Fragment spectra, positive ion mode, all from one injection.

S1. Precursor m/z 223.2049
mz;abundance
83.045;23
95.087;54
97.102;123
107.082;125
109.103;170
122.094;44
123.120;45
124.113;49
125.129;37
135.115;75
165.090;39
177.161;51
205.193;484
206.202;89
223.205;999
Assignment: Composition C15H27O+; not identified further. A better scan would help confirm this. It comes off at 6.9 min.

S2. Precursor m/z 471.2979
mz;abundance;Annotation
89.058;45;C4H9O2+
133.085;62;C6H13O3+
195.123;81;C8H19O5+
391.342;999;C22H47O5+ loss of SO3
392.344;234;
469.290;32;
469.330;74;
471.291;150;
Assignment: Tentatively CCCCCCCCCCCCCCOCCOCCOCCOCCOS(=O)(=O)O or a related isomer (C22H46O8S, [M+H]+). A better scan would help confirm this. It comes off at 6.9 min.
Chance of each structure for C22H46O8S [M+H]+: CCCCCCCCCCCCCCOCCOCCOCCOCCOS(=O)(=O)O 0.66; none of these 0.34

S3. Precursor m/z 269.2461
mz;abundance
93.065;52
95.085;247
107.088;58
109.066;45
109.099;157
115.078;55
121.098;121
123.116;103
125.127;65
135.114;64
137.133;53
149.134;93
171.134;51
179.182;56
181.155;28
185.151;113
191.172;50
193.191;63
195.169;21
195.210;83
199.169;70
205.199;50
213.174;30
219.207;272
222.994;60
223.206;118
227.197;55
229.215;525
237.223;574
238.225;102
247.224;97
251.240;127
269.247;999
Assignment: Composition C17H33O2+; not identified further. A better scan would help confirm this. It comes off at 6.9 min.

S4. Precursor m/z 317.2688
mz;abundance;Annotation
81.073;73;
95.083;220;
100.048;81;
105.029;110;
105.070;73;C8H9+
109.101;175;C8H13+
110.106;97;
111.117;103;C8H15+
149.057;202;
165.094;97;
197.222;110;
207.050;115;
225.221;999;C15H29O+ loss of C3H8O3
226.227;420;
259.127;110;
261.113;84;
261.140;108;
298.259;62;
299.259;985;C18H35O3+ loss of H2O
300.261;258;
301.223;146;
301.262;62;
315.227;56;
Assignment: Tentatively the lipid MG 15:0 (C18H36O4, [M+H]+). A better scan would help confirm this. It comes off at 6.9 min.

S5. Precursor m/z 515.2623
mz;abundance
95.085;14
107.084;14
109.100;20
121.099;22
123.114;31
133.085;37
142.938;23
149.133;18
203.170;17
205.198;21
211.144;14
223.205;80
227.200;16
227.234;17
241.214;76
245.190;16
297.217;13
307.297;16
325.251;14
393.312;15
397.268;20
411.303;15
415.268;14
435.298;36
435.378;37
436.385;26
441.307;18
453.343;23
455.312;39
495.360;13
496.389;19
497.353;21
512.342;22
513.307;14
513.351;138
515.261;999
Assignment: Losses from the precursor: HPO3 to 435.298. Low-mass fragments fit 149.133 C11H17+, 95.085 C7H11+. It comes off at 6.9 min.

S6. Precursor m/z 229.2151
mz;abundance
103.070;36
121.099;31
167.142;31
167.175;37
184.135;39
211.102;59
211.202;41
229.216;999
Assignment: Likely formula C14H28O2 ([M+H]+, ion C14H29O2+). It comes off at 6.9 min.

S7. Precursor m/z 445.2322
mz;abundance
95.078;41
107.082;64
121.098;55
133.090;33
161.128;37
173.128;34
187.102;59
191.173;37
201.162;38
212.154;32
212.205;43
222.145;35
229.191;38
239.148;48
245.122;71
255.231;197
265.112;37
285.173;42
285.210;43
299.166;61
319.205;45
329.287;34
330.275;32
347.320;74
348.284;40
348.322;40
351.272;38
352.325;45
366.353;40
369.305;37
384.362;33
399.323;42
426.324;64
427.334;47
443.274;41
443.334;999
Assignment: Best ion formula, uncertain: C20H39NaO7P+. A better scan would help confirm this. Much of the strong signal is not assigned to this ion. It comes off at 6.9 min.

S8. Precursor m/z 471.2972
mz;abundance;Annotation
107.068;36;
125.097;36;
129.075;49;
133.084;85;
135.077;37;
163.118;37;
177.113;113;C8H17O4+
189.166;35;
195.126;129;
203.182;37;
205.123;31;
211.208;30;
233.231;42;
240.160;31;
241.132;40;
241.219;35;
245.135;59;C16H21S+
246.133;39;
249.193;32;
286.293;35;
381.206;43;
391.342;999;C22H47O5+ loss of SO3
392.346;241;
411.285;32;
451.304;35;
453.331;103;
469.335;57;
471.301;208;C22H47O8S+ (precursor)
Assignment: Best ion formula, uncertain: C22H47O8S+. This ion alone may not settle the call. It comes off at 6.9 min.

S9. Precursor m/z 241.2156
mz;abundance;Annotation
81.067;34;
83.086;45;C6H11+
95.085;83;C7H11+
97.063;63;
97.102;57;C7H13+
99.079;33;
109.103;95;
111.080;83;C7H11O+
111.116;33;
115.074;93;C6H11O2+
121.101;65;C9H13+
123.115;61;
125.095;77;C8H13O+
129.090;44;C7H13O2+
135.115;66;
139.111;119;C9H15O+
143.104;95;
149.131;174;
153.126;144;C10H17O+ loss of C5H12O
157.122;58;C9H17O2+ loss of C6H12
163.148;54;C12H19+ loss of C3H10O2
167.142;132;C11H19O+ loss of C4H10O
171.136;171;
185.153;73;C11H21O2+ loss of C4H8
205.195;752;C15H25+ loss of 2 H2O
206.198;148;
223.205;999;C15H27O+ loss of H2O
224.207;133;
241.215;605;C15H29O2+ (precursor)
Assignment: Likely formula C15H28O2 ([M+H]+, ion C15H29O2+). A better scan would help confirm this. It comes off at 6.9 min.

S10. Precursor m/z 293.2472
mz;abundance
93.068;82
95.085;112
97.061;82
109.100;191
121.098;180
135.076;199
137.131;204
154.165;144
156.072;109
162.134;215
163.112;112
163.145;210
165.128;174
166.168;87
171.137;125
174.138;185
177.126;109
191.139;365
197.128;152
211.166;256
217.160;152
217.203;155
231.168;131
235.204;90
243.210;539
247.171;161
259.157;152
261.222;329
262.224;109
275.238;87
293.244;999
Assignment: Losses from the precursor: H2O to 275.238, CH4O to 261.222. Low-mass fragments fit 165.128 C11H17O+, 163.112 C11H15O+, 95.085 C7H11+. It comes off at 6.9 min.

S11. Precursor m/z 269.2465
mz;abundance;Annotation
82.071;78;
84.048;72;
89.060;102;
95.082;64;
97.101;392;C7H13+
98.100;83;
107.083;71;
109.094;74;
111.117;144;C8H15+
120.097;111;
123.116;218;C9H15+
135.116;269;C10H15+
137.133;193;C10H17+
139.114;163;
149.059;76;
149.130;134;
157.115;68;
163.146;148;
166.172;63;
177.167;54;
187.167;66;C11H23O2+ loss of C6H10
195.171;76;
211.207;214;C14H27O+ loss of C3H6O
212.207;69;
219.209;380;C16H27+ loss of CH6O2
220.217;122;
227.196;47;
229.215;999;C14H29O2+ loss of C3H4
232.038;47;
233.221;69;
237.218;669;
238.219;189;
244.057;92;
247.223;73;
248.230;50;
269.247;667;C17H33O2+ (precursor)
Assignment: Likely the lipid FA 16:1 methyl ester (C17H32O2, [M+H]+). It comes off at 6.9 min.

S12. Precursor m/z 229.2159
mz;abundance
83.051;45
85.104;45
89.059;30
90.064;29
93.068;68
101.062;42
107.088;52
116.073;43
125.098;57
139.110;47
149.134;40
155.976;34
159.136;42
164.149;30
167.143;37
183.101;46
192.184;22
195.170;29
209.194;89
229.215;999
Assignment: Likely formula C14H28O2 ([M+H]+, ion C14H29O2+). It comes off at 6.9 min.

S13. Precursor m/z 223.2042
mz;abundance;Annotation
83.084;52;
95.083;40;
96.086;17;
98.067;12;
107.085;28;C8H11+
111.122;22;
121.101;42;C9H13+
123.112;16;
135.118;31;C10H15+ loss of C5H12O
141.087;20;
159.079;29;
162.097;12;
163.110;25;
197.187;21;
205.195;247;C15H25+ loss of H2O
205.248;25;
206.196;63;
207.227;20;
223.205;999;C15H27O+ (precursor)
Assignment: Likely formula C15H26O ([M+H]+, ion C15H27O+). It comes off at 6.9 min.
Chance of each structure for C15H26O [M+H]+: Guaiol(-), CC1CCC(C(C)(C)O)CC2=C1CCC2C 0.36; CC1=CCC2(C)C(O)CC(C)(C)CCC2C1 0.04; none of these 0.60

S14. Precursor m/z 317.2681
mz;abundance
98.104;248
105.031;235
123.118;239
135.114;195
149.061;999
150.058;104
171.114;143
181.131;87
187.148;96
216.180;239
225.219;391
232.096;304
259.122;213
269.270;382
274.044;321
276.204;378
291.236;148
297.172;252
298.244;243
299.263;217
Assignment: Best ion formula, uncertain: C18H37O4+. Much of the strong signal is not assigned to this ion. It comes off at 6.9 min.

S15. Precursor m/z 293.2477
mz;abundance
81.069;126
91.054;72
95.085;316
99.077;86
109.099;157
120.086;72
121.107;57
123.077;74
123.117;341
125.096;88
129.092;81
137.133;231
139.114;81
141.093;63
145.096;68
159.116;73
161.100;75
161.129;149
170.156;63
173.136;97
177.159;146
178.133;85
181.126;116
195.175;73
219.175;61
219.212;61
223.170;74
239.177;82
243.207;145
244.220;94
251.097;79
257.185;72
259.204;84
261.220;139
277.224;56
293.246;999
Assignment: Composition C19H33O2+; not identified further. It comes off at 6.9 min.

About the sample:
Sample origin: Homo sapiens
MS platform: maXis
Preparation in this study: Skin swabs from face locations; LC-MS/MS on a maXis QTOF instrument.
This injection: time: day 1, 4 hours after first use; treatment: Colgate facial cleanser; material: facial skin swab
Study: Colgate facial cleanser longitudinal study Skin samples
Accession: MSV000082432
